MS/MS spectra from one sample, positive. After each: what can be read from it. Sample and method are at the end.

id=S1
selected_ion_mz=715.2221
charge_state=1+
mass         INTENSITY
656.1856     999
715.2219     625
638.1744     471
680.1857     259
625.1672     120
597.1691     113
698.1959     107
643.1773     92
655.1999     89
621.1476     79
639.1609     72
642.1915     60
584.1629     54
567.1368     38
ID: Tentative composition C34H36N4NaO12+. Confidence 0.51. Retention time: 4.0 min.
Peak assignments: 715.2219 C34H36N4NaO12+ precursor; 698.1959 C34H33N3NaO12+ (loss of NH3); 655.1999 C32H32N4NaO10+ (loss of C2H4O2); 639.1609 C32H28N2NaO11+ (loss of C2H8N2O); 584.1629 C29H27N3NaO9+

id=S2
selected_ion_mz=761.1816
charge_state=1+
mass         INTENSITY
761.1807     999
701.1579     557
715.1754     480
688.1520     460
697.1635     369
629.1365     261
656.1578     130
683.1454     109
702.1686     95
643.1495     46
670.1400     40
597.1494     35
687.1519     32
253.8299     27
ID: Neutral losses: CH2O2 to 715.1754, C2H4O2 to 701.1579, CH2O2 + H2O to 697.1635. Retention time: 4.1 min.

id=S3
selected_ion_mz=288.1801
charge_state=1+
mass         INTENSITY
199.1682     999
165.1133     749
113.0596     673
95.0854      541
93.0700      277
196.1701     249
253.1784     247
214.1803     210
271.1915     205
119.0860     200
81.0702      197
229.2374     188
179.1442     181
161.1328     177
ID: Tentative composition C14H26NO5+. A better scan would help confirm this. Confidence 0.70. Retention time: 4.1 min.
Peak assignments: 214.1803 C12H24NO2+ (loss of C2H2O3); 196.1701 C12H22NO+ (loss of C2H4O4); 179.1442 C12H19O+; 165.1133 C7H17O4+; 161.1328 C12H17+; 119.0860 C9H11+; 113.0596 C6H9O2+; 95.0854 C7H11+; 93.0700 C7H9+; 81.0702 C6H9+

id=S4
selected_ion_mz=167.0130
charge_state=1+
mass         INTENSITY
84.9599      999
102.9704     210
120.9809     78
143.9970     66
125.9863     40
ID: Reads as inorganic or metal-containing ion. Confidence 0.80. Retention time: 4.1 min.

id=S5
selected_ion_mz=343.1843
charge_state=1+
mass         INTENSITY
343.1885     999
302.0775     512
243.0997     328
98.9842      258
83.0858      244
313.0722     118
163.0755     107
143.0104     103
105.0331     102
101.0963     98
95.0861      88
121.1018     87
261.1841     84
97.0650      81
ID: By mass alone: 121.1018 C9H13+, 101.0963 C6H13O+, 97.0650 C6H9O+, 95.0861 C7H11+, 83.0858 C6H11+. Retention time: 4.2 min.

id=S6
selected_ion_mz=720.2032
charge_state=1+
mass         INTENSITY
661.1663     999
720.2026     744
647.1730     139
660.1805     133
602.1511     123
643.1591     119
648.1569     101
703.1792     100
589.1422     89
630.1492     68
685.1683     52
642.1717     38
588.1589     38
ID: Neutral losses: C2H4O2 to 660.1805. Tentative formulas, best first: C35H34N3O14+ 0.20. Retention time: 4.2 min.

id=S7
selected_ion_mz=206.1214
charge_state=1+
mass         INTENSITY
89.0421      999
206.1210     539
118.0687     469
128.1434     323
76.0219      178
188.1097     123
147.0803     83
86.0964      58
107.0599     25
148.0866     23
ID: Likely formula C9H19NO2S ([M+H]+, ion C9H20NO2S+). Confidence 0.74. Retention time: 4.4 min.
Peak assignments: 206.1210 C9H20NO2S+ precursor; 188.1097 C9H18NOS+ (loss of H2O); 128.1434 C8H18N+ (loss of CH2O2S); 118.0687 C5H12NS+ (loss of C4H8O2); 89.0421 C4H9S+; 86.0964 C5H12N+; 76.0219 C2H6NS+

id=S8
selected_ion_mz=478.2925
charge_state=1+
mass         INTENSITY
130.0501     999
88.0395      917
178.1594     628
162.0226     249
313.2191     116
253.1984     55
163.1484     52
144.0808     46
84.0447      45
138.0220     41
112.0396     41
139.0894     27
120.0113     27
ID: By mass alone: 163.1484 C12H19+, 130.0501 C5H8NO3+, 88.0395 C3H6NO2+. Retention time: 4.4 min.

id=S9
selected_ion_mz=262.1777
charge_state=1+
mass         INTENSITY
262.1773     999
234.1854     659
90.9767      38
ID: Tentative composition C14H25NNaO2+. Another ion of the same compound would help confirm this. Retention time: 4.4 min.

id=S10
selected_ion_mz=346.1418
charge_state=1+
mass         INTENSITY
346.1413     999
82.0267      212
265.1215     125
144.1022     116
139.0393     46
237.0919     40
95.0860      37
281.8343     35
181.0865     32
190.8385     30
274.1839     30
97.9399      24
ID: By mass alone: 144.1022 C7H14NO2+, 139.0393 C7H7O3+, 95.0860 C7H11+. Tentative formulas, best first: C20H21NNaO3+ 0.10. Retention time: 4.5 min.

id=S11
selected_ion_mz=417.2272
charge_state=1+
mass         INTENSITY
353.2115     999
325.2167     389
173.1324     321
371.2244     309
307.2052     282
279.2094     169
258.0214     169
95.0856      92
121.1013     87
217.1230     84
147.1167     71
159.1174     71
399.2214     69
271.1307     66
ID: Likely formula C24H32O6 ([M+H]+, ion C24H33O6+). Confidence 0.89. Retention time: 4.5 min.
Structure candidates for C24H32O6 [M+H]+, most likely first: Okilactomycin, C=C1C(=O)C2(C)C(=O)OC34CC(C)C(C(=O)O)=CC3CCCC(C)CC(C)C1OC24, p=37%; CC1CCCC2C=C(C(=O)O)C(C)CC23OC(=O)C2(C)C(=O)C(=O)C(CC23)C(C)C1, p=3%; other, p=60%
Peak assignments: 353.2115 C23H29O3+ (loss of CH2O2 + H2O); 325.2167 C22H29O2+ (loss of C2H4O4); 307.2052 C22H27O+; 217.1230 C14H17O2+; 173.1324 C13H17+; 159.1174 C12H15+; 147.1167 C11H15+; 121.1013 C9H13+; 95.0856 C7H11+

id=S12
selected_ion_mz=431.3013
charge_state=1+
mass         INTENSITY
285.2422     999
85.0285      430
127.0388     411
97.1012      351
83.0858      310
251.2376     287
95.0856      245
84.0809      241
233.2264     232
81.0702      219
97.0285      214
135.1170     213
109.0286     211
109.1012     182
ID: Neutral losses: C6H10O4 to 285.2422, C6H12O6 to 251.2376. By mass alone: 135.1170 C10H15+, 109.1012 C8H13+, 109.0286 C6H5O2+, 97.1012 C7H13+, 95.0856 C7H11+, 85.0285 C4H5O2+, 84.0809 C5H10N+, 83.0858 C6H11+, 81.0702 C6H9+. Commonly read as 84.0809 (lysine or pipecolate immonium), though other structures fit. Retention time: 4.5 min.

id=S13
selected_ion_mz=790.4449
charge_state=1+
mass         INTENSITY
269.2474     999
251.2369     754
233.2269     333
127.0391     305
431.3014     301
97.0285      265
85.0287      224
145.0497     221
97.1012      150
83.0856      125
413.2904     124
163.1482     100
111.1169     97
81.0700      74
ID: By mass alone: 163.1482 C12H19+, 111.1169 C8H15+, 97.1012 C7H13+, 85.0287 C4H5O2+, 83.0856 C6H11+, 81.0700 C6H9+. Retention time: 4.6 min.

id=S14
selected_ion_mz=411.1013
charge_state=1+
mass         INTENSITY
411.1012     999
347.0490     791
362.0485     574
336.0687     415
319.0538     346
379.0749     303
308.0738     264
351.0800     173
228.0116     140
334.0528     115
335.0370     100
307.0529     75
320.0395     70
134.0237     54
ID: Neutral losses: CH4O to 379.0749, C2H4O2 to 351.0800, C2H5NO2 to 336.0687. Tentative formulas, best first: C21H19N2O5S+ 0.62. If right, neutral C21H18N2O5S, [M+H]+. Assuming C21H19N2O5S+: assigned ions: 379.0749 C20H15N2O4S+, 362.0485 C20H12NO4S+, 351.0800 C19H15N2O3S+, 347.0490 C19H11N2O3S+, 336.0687 C19H14NO3S+, 335.0370 C19H11O4S+, 334.0528 C19H12NO3S+, 320.0395 C18H10NO3S+, 319.0538 C18H11N2O2S+, 308.0738 C18H14NO2S+, 307.0529 C17H11N2O2S+, 134.0237 C7H4NO2+. Retention time: 4.6 min.

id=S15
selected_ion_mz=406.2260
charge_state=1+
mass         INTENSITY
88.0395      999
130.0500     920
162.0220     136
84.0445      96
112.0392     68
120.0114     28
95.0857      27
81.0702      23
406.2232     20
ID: By mass alone: 130.0500 C5H8NO3+, 112.0392 C5H6NO2+, 88.0395 C3H6NO2+, 84.0445 C4H6NO+. Tentative formulas, best first: C19H36NO6S+ 0.41. Retention time: 4.7 min.

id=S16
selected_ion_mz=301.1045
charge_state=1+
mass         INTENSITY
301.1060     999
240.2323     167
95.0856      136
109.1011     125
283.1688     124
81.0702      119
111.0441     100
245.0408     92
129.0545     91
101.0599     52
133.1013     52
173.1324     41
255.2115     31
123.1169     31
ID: Neutral losses: C4H8 to 245.0408. By mass alone: 173.1324 C13H17+, 133.1013 C10H13+, 123.1169 C9H15+, 109.1011 C8H13+, 95.0856 C7H11+, 81.0702 C6H9+. Retention time: 4.7 min.

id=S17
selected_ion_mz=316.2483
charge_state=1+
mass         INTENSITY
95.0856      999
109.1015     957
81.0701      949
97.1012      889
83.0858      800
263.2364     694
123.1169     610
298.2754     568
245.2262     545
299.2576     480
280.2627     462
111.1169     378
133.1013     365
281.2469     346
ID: By mass alone: 123.1169 C9H15+, 111.1169 C8H15+, 109.1015 C8H13+, 97.1012 C7H13+, 95.0856 C7H11+, 83.0858 C6H11+, 81.0701 C6H9+. Tentative formulas, best first: C17H34NO4+ 0.18. Retention time: 4.7 min.

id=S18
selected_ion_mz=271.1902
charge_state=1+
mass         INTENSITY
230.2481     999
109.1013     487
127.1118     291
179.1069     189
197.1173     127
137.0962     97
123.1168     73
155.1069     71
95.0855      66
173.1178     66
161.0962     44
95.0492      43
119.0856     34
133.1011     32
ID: Tentative composition C15H27O4+. Some main peaks are unassigned, so the spectrum may be mixed. Retention time: 4.8 min.

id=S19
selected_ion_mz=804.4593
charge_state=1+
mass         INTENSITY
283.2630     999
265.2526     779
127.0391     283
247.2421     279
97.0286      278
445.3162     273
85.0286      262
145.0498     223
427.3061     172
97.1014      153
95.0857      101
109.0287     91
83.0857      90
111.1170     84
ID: Likely formula C36H66O18 ([M+NH4]+, ion C36H70NO18+). Confidence 0.88. Retention time: 4.8 min.
Peak assignments: 445.3162 C24H45O7+; 427.3061 C24H43O6+; 283.2630 C18H35O2+; 265.2526 C18H33O+; 247.2421 C18H31+; 145.0498 C6H9O4+; 127.0391 C6H7O3+; 111.1170 C8H15+; 109.0287 C6H5O2+; 97.1014 C7H13+; 97.0286 C5H5O2+; 95.0857 C7H11+; 85.0286 C4H5O2+; 83.0857 C6H11+

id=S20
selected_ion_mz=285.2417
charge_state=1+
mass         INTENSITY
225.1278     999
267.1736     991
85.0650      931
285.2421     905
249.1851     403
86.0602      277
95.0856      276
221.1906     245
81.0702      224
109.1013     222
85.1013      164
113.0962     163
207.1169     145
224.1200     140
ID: Likely formula C17H32O3 ([M+H]+, ion C17H33O3+). Retention time: 4.8 min.

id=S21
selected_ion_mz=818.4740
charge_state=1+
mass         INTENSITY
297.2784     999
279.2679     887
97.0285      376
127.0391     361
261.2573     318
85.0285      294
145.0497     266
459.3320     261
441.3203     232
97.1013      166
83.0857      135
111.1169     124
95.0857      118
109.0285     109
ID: By mass alone: 111.1169 C8H15+, 97.1013 C7H13+, 95.0857 C7H11+, 85.0285 C4H5O2+, 83.0857 C6H11+. Retention time: 4.9 min.

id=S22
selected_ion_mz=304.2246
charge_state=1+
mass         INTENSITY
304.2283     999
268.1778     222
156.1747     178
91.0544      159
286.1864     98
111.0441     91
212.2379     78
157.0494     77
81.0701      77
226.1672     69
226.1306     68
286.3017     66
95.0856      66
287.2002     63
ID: By mass alone: 156.1747 C10H22N+, 95.0856 C7H11+, 91.0544 C7H7+, 81.0701 C6H9+. Commonly read as 91.0544 (benzyl or tropylium), though other structures fit. Tentative formulas, best first: C14H30N3O4+ 0.31. Retention time: 5.1 min.

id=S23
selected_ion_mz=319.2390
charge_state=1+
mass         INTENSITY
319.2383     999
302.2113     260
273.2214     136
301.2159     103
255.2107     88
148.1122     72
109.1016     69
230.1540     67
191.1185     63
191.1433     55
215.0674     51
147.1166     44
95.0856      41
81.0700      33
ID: Tentative composition C19H31N2O2+. Confidence 0.60. Retention time: 5.2 min.
Peak assignments: 319.2383 C19H31N2O2+ precursor; 302.2113 C19H28NO2+ (loss of NH3); 230.1540 C15H20NO+ (loss of C4H11NO); 191.1433 C13H19O+; 191.1185 C11H15N2O+; 148.1122 C10H14N+; 147.1166 C11H15+; 109.1016 C8H13+; 95.0856 C7H11+; 81.0700 C6H9+

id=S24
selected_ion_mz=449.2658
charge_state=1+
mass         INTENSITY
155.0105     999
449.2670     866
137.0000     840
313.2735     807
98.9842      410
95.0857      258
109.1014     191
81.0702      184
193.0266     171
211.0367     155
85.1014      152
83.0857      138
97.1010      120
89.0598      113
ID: By mass alone: 109.1014 C8H13+, 97.1010 C7H13+, 95.0857 C7H11+, 89.0598 C4H9O2+, 85.1014 C6H13+, 83.0857 C6H11+, 81.0702 C6H9+. Tentative formulas, best first: C22H42O7P+ 0.35. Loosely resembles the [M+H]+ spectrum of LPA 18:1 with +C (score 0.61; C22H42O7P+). Retention time: 5.2 min.

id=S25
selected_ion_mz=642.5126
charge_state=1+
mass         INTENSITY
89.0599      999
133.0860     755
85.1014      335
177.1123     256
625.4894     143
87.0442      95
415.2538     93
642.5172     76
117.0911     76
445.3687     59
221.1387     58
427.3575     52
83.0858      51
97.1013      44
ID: [M+NH4]+ of C33H68O10; a weak lead is CCCCCCCCCCCCCCCOCCOCCOCCOCCOCCOCCOCCOCCOCCO or something close to it. Class: Organooxygen compounds. Confidence 0.51. Retention time: 5.6 min.
Structure candidates for C33H68O10 [M+NH4]+, most likely first: CCCCCCCCCCCCCCCOCCOCCOCCOCCOCCOCCOCCOCCOCCO, p=51%; other, p=49%
Peak assignments: 642.5172 C33H72NO10+ precursor; 625.4894 C33H69O10+ (loss of NH3); 415.2538 C18H39O10+; 221.1387 C10H21O5+; 177.1123 C8H17O4+; 133.0860 C6H13O3+; 117.0911 C6H13O2+; 97.1013 C7H13+; 89.0599 C4H9O2+; 87.0442 C4H7O2+; 85.1014 C6H13+; 83.0858 C6H11+

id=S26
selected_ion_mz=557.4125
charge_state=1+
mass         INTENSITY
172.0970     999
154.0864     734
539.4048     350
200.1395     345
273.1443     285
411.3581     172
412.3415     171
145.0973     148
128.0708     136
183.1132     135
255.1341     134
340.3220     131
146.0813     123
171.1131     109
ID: By mass alone: 146.0813 C6H12NO3+, 145.0973 C6H13N2O2+. Retention time: 5.7 min.

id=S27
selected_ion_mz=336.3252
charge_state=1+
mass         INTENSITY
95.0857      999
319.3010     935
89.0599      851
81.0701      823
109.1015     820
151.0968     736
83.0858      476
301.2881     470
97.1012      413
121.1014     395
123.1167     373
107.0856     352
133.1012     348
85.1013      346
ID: Tentative composition C22H42NO+. Confidence 0.87. Retention time: 5.7 min.
Peak assignments: 319.3010 C22H39O+ (loss of NH3); 301.2881 C22H37+ (loss of H2O + NH3); 133.1012 C10H13+; 123.1167 C9H15+; 121.1014 C9H13+; 109.1015 C8H13+; 107.0856 C8H11+; 97.1012 C7H13+; 95.0857 C7H11+; 85.1013 C6H13+; 83.0858 C6H11+; 81.0701 C6H9+

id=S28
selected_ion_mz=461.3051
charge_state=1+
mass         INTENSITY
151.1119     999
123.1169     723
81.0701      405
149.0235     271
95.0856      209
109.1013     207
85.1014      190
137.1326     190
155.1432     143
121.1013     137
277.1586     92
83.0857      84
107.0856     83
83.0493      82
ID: Tentative composition C31H41O3+. Another ion of the same compound would help confirm this. Confidence 0.68. Retention time: 5.8 min.
Peak assignments: 277.1586 C20H21O+; 155.1432 C10H19O+; 151.1119 C10H15O+; 149.0235 C8H5O3+; 137.1326 C10H17+; 123.1169 C9H15+; 121.1013 C9H13+; 109.1013 C8H13+; 107.0856 C8H11+; 95.0856 C7H11+; 85.1014 C6H13+; 83.0857 C6H11+; 83.0493 C5H7O+; 81.0701 C6H9+

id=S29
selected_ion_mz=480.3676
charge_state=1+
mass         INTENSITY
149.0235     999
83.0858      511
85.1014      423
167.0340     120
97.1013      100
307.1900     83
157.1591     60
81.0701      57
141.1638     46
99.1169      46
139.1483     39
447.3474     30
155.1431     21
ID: Likely formula C28H46O5 ([M+NH4]+, ion C28H50NO5+). Confidence 0.84. Retention time: 5.8 min.
Peak assignments: 307.1900 C18H27O4+; 167.0340 C8H7O4+; 157.1591 C10H21O+; 149.0235 C8H5O3+; 141.1638 C10H21+; 99.1169 C7H15+; 97.1013 C7H13+; 85.1014 C6H13+; 83.0858 C6H11+; 81.0701 C6H9+

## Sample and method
Organism or sample type: Amycolatopsis
Instrument: Q-Exactive
Preparation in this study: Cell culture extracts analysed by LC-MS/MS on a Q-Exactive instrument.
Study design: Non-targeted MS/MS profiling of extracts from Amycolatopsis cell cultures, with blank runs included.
Method: Q-Exactive LC-MS/MS
Material: cell culture extract
Dataset: Amycolatopsis Extracts
Repository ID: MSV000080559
